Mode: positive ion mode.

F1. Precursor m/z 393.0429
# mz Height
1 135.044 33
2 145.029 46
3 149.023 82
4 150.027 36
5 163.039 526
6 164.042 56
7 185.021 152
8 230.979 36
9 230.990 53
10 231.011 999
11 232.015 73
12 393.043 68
[M+Na]+ of C15H14O11; best candidate, uncertain: 2-O-Caffeoylhydroxycitric acid, O=C(O)CC(O)(C(=O)O)C(OC(=O)C=Cc1ccc(O)c(O)c1)C(=O)O. Eluted at 90 s.
Candidates for C15H14O11 [M+Na]+, with the chance of each: 2-O-Caffeoylhydroxycitric acid, O=C(O)CC(O)(C(=O)O)C(OC(=O)C=Cc1ccc(O)c(O)c1)C(=O)O, p=59% | other, p=41%
Peak assignments: 393.043 = precursor | 231.011 = C6H8NaO8+ | 185.021 = C9H6NaO3+ | 163.039 = C9H7O3+ | 149.023 = C8H5O3+ | 145.029 = C9H5O2+

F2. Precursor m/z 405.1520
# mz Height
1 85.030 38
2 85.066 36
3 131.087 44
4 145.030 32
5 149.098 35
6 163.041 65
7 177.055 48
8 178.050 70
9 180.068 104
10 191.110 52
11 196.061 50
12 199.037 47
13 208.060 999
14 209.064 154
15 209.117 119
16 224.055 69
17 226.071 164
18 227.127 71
Tentative composition C16H25N2O10+. Eluted at 86 s.
Candidates for C16H21NO10 [M+NH4]+, with the chance of each: COc1ccc2c(c1OC)OC(OC1OC(CO)C(O)C(O)C1O)C(=O)N2, p=38% | CON1C(=O)C(OC2OC(CO)C(O)C(O)C2O)Oc2cc(CO)ccc21, p=5% | other, p=57%
Peak assignments: 227.127 = C12H19O4+ | 226.071 = C10H12NO5+ | 224.055 = C10H10NO5+ | 209.117 = C12H17O3+ | 208.060 = C10H10NO4+ | 196.061 = C9H10NO4+ | 180.068 = C12H8N2+• | 178.050 = C9H8NO3+ | 177.055 = C10H9O3+

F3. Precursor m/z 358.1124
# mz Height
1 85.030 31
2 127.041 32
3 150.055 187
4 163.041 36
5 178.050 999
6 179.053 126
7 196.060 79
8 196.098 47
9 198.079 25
[M+H]+ of C15H19NO9; probably HMBOA + O-Hex, COc1ccc2c(c1)OC(OC1OC(CO)C(O)C(O)C1O)C(=O)N2 or a near isomer. Eluted at 89 s.
Candidates for C15H19NO9 [M+H]+, with the chance of each: HMBOA + O-Hex, COc1ccc2c(c1)OC(OC1OC(CO)C(O)C(O)C1O)C(=O)N2, p=75% | COc1ccc2c(c1)OC(C1OC(CO)C(O)C(O)C1O)C(=O)N2O, p=3% | other, p=22%
Peak assignments: 196.098 = C10H14NO3+ | 196.060 = C9H10NO4+ | 178.050 = C9H8NO3+ | 150.055 = C8H8NO2+

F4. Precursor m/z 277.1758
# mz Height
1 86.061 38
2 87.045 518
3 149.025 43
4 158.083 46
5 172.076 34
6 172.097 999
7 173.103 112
Tentative composition C12H25N2O5+. Eluted at 85 s.
Peak assignments: 172.097 = C8H14NO3+ | 87.045 = C4H7O2+

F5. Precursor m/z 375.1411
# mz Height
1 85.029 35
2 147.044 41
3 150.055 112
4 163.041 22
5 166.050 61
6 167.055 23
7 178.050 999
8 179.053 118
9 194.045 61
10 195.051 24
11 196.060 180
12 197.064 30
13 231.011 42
[M+NH4]+ of C15H19NO9; probably HMBOA + O-Hex, COc1ccc2c(c1)OC(OC1OC(CO)C(O)C(O)C1O)C(=O)N2 or a near isomer. Eluted at 91 s.
Candidates for C15H19NO9 [M+NH4]+, with the chance of each: HMBOA + O-Hex, COc1ccc2c(c1)OC(OC1OC(CO)C(O)C(O)C1O)C(=O)N2, p=71% | CON1C(=O)C(OC2OC(CO)C(O)C(O)C2O)Oc2ccccc21, p=5% | COc1ccc2c(c1)OC(C1OC(CO)C(O)C(O)C1O)C(=O)N2O, p=4% | other, p=20%
Peak assignments: 196.060 = C9H10NO4+ | 194.045 = C9H8NO4+ | 178.050 = C9H8NO3+ | 166.050 = C8H8NO3+ | 150.055 = C8H8NO2+ | 147.044 = C9H7O2+

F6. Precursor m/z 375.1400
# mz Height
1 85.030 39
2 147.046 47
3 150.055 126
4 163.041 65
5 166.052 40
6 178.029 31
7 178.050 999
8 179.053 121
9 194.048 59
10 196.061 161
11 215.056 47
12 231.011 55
[M+NH4]+ of C15H19NO9; probably HMBOA + O-Hex, COc1ccc2c(c1)OC(OC1OC(CO)C(O)C(O)C1O)C(=O)N2 or a near isomer. Eluted at 85 s.
Candidates for C15H19NO9 [M+NH4]+, with the chance of each: HMBOA + O-Hex, COc1ccc2c(c1)OC(OC1OC(CO)C(O)C(O)C1O)C(=O)N2, p=71% | CON1C(=O)C(OC2OC(CO)C(O)C(O)C2O)Oc2ccccc21, p=5% | COc1ccc2c(c1)OC(C1OC(CO)C(O)C(O)C1O)C(=O)N2O, p=4% | other, p=20%
Peak assignments: 215.056 = C9H11O6+ | 196.061 = C9H10NO4+ | 178.050 = C9H8NO3+ | 150.055 = C8H8NO2+

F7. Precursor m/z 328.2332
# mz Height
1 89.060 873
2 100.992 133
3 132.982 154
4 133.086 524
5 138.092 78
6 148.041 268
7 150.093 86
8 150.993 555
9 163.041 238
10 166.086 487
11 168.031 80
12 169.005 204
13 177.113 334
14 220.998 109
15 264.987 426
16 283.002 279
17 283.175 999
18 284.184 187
Tentative composition C14H34NO7+. Eluted at 92 s.
Peak assignments: 283.175 = C12H27O7+ (C2H7N lost) | 177.113 = C8H17O4+ | 166.086 = C9H12NO2+ | 133.086 = C6H13O3+ | 89.060 = C4H9O2+

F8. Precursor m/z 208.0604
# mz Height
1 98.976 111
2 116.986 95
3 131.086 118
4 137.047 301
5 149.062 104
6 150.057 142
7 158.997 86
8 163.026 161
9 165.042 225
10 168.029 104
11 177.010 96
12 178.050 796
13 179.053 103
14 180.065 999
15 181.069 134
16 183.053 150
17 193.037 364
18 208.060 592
Ion C10H10NO4+, likely [M+H]+ of C10H9NO4; structure open. Eluted at 90 s.
Candidates for C10H9NO4 [M+H]+, with the chance of each: 4,5-dimethoxy-1H-indole-2,3-dione, COc1ccc2c(c1OC)C(=O)C(=O)N2, p=11% | 4,7-dimethoxy-1H-indole-2,3-dione, COc1ccc(OC)c2c1NC(=O)C2=O, p=9% | 4,6-dimethoxy-1H-indole-2,3-dione, COc1cc2c(c(OC)c1)C(=O)C(=O)N2, p=5% | other, p=75%
Peak assignments: 208.060 = precursor | 193.037 = C9H7NO4+• | 183.053 = C8H9NO4+• | 180.065 = C9H10NO3+ (CO lost) | 178.050 = C9H8NO3+ (CH2O lost) | 168.029 = C7H6NO4+ (C3H4 lost) | 165.042 = C8H7NO3+• | 163.026 = C8H5NO3+• | 137.047 = C7H7NO2+•

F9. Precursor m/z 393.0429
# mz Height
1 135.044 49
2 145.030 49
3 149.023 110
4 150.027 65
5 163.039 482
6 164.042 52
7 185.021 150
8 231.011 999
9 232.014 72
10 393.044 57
[M+Na]+ of C15H14O11; best candidate, uncertain: 2-O-Caffeoylhydroxycitric acid, O=C(O)CC(O)(C(=O)O)C(OC(=O)C=Cc1ccc(O)c(O)c1)C(=O)O. Eluted at 84 s.
Candidates for C15H14O11 [M+Na]+, with the chance of each: 2-O-Caffeoylhydroxycitric acid, O=C(O)CC(O)(C(=O)O)C(OC(=O)C=Cc1ccc(O)c(O)c1)C(=O)O, p=59% | other, p=41%
Peak assignments: 393.044 = precursor | 231.011 = C6H8NaO8+ | 185.021 = C9H6NaO3+ | 163.039 = C9H7O3+ | 149.023 = C8H5O3+ | 135.044 = C8H7O2+

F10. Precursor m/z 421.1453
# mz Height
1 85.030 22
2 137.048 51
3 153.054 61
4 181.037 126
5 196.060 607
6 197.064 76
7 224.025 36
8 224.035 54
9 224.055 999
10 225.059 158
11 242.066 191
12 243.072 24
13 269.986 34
[M+NH4]+ of C16H21NO11; probably COc1ccc2c(c1OC)OC(OC1OC(CO)C(O)C(O)C1O)C(=O)N2O or a near isomer. Eluted at 86 s.
Candidates for C16H21NO11 [M+NH4]+, with the chance of each: COc1ccc2c(c1OC)OC(OC1OC(CO)C(O)C(O)C1O)C(=O)N2O, p=72% | other, p=28%
Peak assignments: 242.066 = C10H12NO6+ | 224.055 = C10H10NO5+ | 196.060 = C9H10NO4+ | 181.037 = C8H7NO4+• | 153.054 = C8H9O3+

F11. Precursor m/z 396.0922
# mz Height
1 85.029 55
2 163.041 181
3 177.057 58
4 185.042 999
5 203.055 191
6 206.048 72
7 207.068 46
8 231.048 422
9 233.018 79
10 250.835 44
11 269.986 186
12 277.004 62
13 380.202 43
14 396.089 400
[M+Na]+ of C15H19NO10; a weak lead is DIMBOA + O-Hex, COc1ccc2c(c1)OC(OC1OC(CO)C(O)C(O)C1O)C(=O)N2O or something close to it. A better scan would help confirm this. Eluted at 91 s.
Candidates for C15H19NO10 [M+Na]+, with the chance of each: DIMBOA + O-Hex, COc1ccc2c(c1)OC(OC1OC(CO)C(O)C(O)C1O)C(=O)N2O, p=51% | other, p=49%
Peak assignments: 396.089 = precursor | 269.986 = C7H5NNaO9+ | 231.048 = C7H12NaO7+ | 203.055 = C8H11O6+ | 185.042 = C6H10NaO5+ | 85.029 = C4H5O2+

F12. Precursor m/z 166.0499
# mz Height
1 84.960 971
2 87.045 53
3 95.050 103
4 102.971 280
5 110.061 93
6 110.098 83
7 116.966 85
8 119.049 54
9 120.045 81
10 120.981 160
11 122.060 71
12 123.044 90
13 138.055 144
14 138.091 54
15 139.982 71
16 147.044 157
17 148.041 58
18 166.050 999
The ion is C8H8NO3+. May be an in-source fragment. Eluted at 89 s.

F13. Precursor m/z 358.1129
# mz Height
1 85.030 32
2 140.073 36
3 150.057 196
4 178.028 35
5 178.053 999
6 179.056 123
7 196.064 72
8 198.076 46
Tentative composition C15H20NO9+. This ion alone may not settle the call. Much of the strong signal is not assigned to this ion. Eluted at 95 s.

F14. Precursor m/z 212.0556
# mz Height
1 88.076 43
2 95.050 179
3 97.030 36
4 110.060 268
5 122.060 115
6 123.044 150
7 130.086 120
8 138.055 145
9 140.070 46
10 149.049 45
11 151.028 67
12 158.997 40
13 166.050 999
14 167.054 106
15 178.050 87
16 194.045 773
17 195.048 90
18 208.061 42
[M+H]+ of C9H9NO5; best candidate, uncertain: DIMBOA, COc1ccc2c(c1)OC(O)C(=O)N2O. Eluted at 92 s.
Candidates for C9H9NO5 [M+H]+, with the chance of each: DIMBOA, COc1ccc2c(c1)OC(O)C(=O)N2O, p=57% | N-hydroxy-N-(2-hydroxy-4-methoxyphenyl)-2-oxoacetamide, COc1ccc(N(O)C(=O)C=O)c(O)c1, p=4% | other, p=39%
Peak assignments: 194.045 = C9H8NO4+ (H2O lost) | 166.050 = C8H8NO3+ (CH2O2 lost) | 140.070 = C7H10NO2+ (C2O3 lost) | 138.055 = C7H8NO2+ (C2H2O3 lost) | 123.044 = C7H7O2+ (C2H3NO3 lost) | 122.060 = C7H8NO+ (C2H2O4 lost) | 110.060 = C6H8NO+ | 95.050 = C6H7O+

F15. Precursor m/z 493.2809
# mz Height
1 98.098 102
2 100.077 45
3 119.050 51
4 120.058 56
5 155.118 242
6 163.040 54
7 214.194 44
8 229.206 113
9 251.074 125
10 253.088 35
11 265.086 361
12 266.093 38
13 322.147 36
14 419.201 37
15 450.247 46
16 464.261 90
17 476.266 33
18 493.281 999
[M+H]+ of C28H36N4O4; a weak lead is O=C1C2c3cc(ccc3OC2c2ccc(O)cc2)C2CC(O)=NCCCN1CCCCNCCCN2 or something close to it. Class: 2-arylbenzofuran flavonoids. Eluted at 87 s.
Candidates for C28H36N4O4 [M+H]+, with the chance of each: O=C1C2c3cc(ccc3OC2c2ccc(O)cc2)C2CC(O)=NCCCN1CCCCNCCCN2, p=35% | O=C1CC2NCCCNCCCCN(CCCN1)C(=O)C=Cc1ccc(O)c(c1)Oc1ccc2cc1, p=12% | O=C1CC2NCCCNCCCCN(CCCN1)C(=O)C1c3c(cccc32)OC1c1ccc(O)cc1, p=11% | O=C1CC2NCCCCNCCCN(CCCN1)C(=O)C1c3cc2ccc3OC1c1ccc(O)cc1, p=6% | other, p=36%
Peak assignments: 493.281 = precursor | 266.093 = C15H12N3O2+ | 265.086 = C17H13O3+ | 163.040 = C9H7O3+ | 155.118 = C8H15N2O+ | 120.058 = C8H8O+• | 119.050 = C8H7O+ | 100.077 = C5H10NO+

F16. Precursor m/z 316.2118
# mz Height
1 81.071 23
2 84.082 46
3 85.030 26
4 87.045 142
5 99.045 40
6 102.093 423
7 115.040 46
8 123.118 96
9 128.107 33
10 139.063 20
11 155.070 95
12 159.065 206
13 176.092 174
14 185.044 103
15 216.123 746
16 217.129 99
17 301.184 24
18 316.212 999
[M+H]+ of C16H29NO5; a weak lead is COC(=O)CCC(=O)OCCN1C(C)(C)CC(O)CC1(C)C or something close to it. A better scan would help confirm this. Eluted at 84 s.
Candidates for C16H29NO5 [M+H]+, with the chance of each: COC(=O)CCC(=O)OCCN1C(C)(C)CC(O)CC1(C)C, p=29% | C=C(CC(=O)OC)OOCCN1C(C)(C)CC(O)CC1(C)C, p=6% | COC(=O)CCC(=O)OCCN1C(C)(C)CCC(O)C1(C)C, p=4% | COC(=O)CCC(=O)OC1CC(C)(C)N(CCO)C(C)(C)C1 (in silico), p=3% | other, p=58%
Peak assignments: 316.212 = precursor | 216.123 = C10H18NO4+ | 176.092 = C7H14NO4+ | 159.065 = C7H11O4+ | 155.070 = C8H11O3+ | 128.107 = C7H14NO+ | 115.040 = C5H7O3+ | 99.045 = C5H7O2+

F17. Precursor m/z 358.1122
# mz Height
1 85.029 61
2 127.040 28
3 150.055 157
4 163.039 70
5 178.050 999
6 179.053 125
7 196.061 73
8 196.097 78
[M+H]+ of C15H19NO9; probably HMBOA + O-Hex, COc1ccc2c(c1)OC(OC1OC(CO)C(O)C(O)C1O)C(=O)N2 or a near isomer. Eluted at 83 s.
Candidates for C15H19NO9 [M+H]+, with the chance of each: HMBOA + O-Hex, COc1ccc2c(c1)OC(OC1OC(CO)C(O)C(O)C1O)C(=O)N2, p=74% | COc1ccc2c(c1)OC(C1OC(CO)C(O)C(O)C1O)C(=O)N2O, p=3% | other, p=23%
Peak assignments: 196.097 = C10H14NO3+ | 196.061 = C9H10NO4+ | 178.050 = C9H8NO3+ | 163.039 = C9H7O3+ | 150.055 = C8H8NO2+ | 85.029 = C4H5O2+

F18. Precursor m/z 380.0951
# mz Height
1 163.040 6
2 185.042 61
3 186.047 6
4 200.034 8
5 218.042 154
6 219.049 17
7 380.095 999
[M+Na]+ of C15H19NO9; probably HMBOA + O-Hex, COc1ccc2c(c1)OC(OC1OC(CO)C(O)C(O)C1O)C(=O)N2 or a near isomer. Eluted at 88 s.
Candidates for C15H19NO9 [M+Na]+, with the chance of each: HMBOA + O-Hex, COc1ccc2c(c1)OC(OC1OC(CO)C(O)C(O)C1O)C(=O)N2, p=70% | cyclo-dopa 5-O-glucoside, O=C(O)C1Cc2cc(OC3OC(CO)C(O)C(O)C3O)c(O)cc2N1, p=8% | O=C1Nc2ccc(CO)cc2OC1OC1OC(CO)C(O)C(O)C1O, p=3% | other, p=19%
Peak assignments: 380.095 = precursor | 219.049 = C6H12NaO7+ | 218.042 = C9H9NNaO4+ | 200.034 = C11H6NO3+ | 185.042 = C6H10NaO5+ | 163.040 = C9H7O3+

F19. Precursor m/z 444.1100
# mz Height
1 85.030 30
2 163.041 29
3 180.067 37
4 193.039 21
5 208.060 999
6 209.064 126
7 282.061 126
Tentative composition C16H23NNaO12+. This ion alone may not settle the call. Eluted at 87 s.
Peak assignments: 208.060 = C10H10NO4+

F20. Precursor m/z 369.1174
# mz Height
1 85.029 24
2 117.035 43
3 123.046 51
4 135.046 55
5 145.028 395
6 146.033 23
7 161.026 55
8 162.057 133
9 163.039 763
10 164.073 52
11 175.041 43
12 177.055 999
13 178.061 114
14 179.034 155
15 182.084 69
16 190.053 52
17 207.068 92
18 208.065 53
[M+H]+ of C17H20O9; probably 3-O-Feruloylquinic acid, COc1cc(C=CC(=O)OC2CC(O)(C(=O)O)CC(O)C2O)ccc1O or a near isomer. Eluted at 87 s.
Candidates for C17H20O9 [M+H]+, with the chance of each: 4-Feruloylquinic acid, COc1cc(C=CC(=O)OC2C(O)CC(O)(C(=O)O)CC2O)ccc1O, p=9% | 3-O-Feruloylquinic acid, COc1cc(C=CC(=O)OC2CC(O)(C(=O)O)CC(O)C2O)ccc1O, p=8% | COc1ccc(C=CC(=O)OC2C(O)CC(O)(C(=O)O)CC2O)cc1O, p=3% | other, p=80%
Peak assignments: 179.034 = C9H7O4+ | 177.055 = C10H9O3+ | 163.039 = C9H7O3+ | 145.028 = C9H5O2+ | 117.035 = C8H5O+

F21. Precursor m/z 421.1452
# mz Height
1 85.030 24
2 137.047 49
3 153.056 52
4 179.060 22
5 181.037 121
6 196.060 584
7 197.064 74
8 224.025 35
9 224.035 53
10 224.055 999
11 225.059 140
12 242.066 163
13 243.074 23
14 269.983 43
[M+NH4]+ of C16H21NO11; probably COc1ccc2c(c1OC)OC(OC1OC(CO)C(O)C(O)C1O)C(=O)N2O or a near isomer. Eluted at 92 s.
Candidates for C16H21NO11 [M+NH4]+, with the chance of each: COc1ccc2c(c1OC)OC(OC1OC(CO)C(O)C(O)C1O)C(=O)N2O, p=72% | other, p=28%
Peak assignments: 242.066 = C10H12NO6+ | 224.055 = C10H10NO5+ | 196.060 = C9H10NO4+ | 181.037 = C8H7NO4+•

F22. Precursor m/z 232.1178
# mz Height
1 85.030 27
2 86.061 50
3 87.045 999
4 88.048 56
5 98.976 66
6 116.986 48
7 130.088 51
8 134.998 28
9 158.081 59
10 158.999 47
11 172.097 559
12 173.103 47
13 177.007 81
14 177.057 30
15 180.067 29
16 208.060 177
Tentative composition C10H18NO5+. This ion alone may not settle the call. Eluted at 83 s.
Peak assignments: 172.097 = C8H14NO3+ (C2H4O2 lost) | 158.081 = C7H12NO3+ (C3H6O2 lost) | 87.045 = C4H7O2+ | 86.061 = C4H8NO+

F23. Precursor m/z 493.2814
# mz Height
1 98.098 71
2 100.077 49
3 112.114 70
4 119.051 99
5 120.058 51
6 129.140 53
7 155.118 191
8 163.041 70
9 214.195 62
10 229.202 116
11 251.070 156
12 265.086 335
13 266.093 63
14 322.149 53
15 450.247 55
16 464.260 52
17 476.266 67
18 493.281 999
[M+H]+ of C28H36N4O4; a weak lead is O=C1C2c3cc(ccc3OC2c2ccc(O)cc2)C2CC(O)=NCCCN1CCCCNCCCN2 or something close to it. Class: 2-arylbenzofuran flavonoids. A better scan would help confirm this. Eluted at 93 s.
Candidates for C28H36N4O4 [M+H]+, with the chance of each: O=C1C2c3cc(ccc3OC2c2ccc(O)cc2)C2CC(O)=NCCCN1CCCCNCCCN2, p=30% | O=C1CC2NCCCCNCCCN(CCCN1)C(=O)C1c3cc2ccc3OC1c1ccc(O)cc1, p=7% | O=C1CC2NCCCNCCCCN(CCCN1)C(=O)C=Cc1ccc(O)c(c1)Oc1ccc2cc1, p=6% | O=C1CC2NCCCNCCCCN(CCCN1)C(=O)C1c3c(cccc32)OC1c1ccc(O)cc1, p=5% | other, p=52%
Peak assignments: 493.281 = precursor | 266.093 = C15H12N3O2+ | 265.086 = C17H13O3+ | 251.070 = C16H11O3+ | 229.202 = C11H25N4O+ | 155.118 = C8H15N2O+ | 120.058 = C8H8O+• | 100.077 = C5H10NO+

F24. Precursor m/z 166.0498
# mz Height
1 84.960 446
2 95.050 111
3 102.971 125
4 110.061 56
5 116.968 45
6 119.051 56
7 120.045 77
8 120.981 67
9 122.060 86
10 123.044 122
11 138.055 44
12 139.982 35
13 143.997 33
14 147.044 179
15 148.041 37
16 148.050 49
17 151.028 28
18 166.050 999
The ion is C8H8NO3+. May be an in-source fragment. Eluted at 95 s.

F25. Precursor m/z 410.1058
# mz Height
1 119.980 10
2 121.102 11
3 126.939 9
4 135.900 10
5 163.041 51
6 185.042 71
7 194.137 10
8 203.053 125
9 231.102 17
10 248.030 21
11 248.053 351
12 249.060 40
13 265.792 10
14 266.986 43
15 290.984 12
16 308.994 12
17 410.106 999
Tentative composition C16H21NNaO10+. May be an in-source fragment. Eluted at 94 s.
Peak assignments: 410.106 = precursor | 248.053 = C10H11NNaO5+ | 231.102 = C14H15O3+ | 203.053 = C6H12NaO6+ | 185.042 = C6H10NaO5+

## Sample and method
Organism: Zea mays
MS platform: Q-Exactive
Run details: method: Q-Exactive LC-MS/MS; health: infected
Project: 3D-Maize I
Tags: Maize, Metabolomics, LC-MS/MS
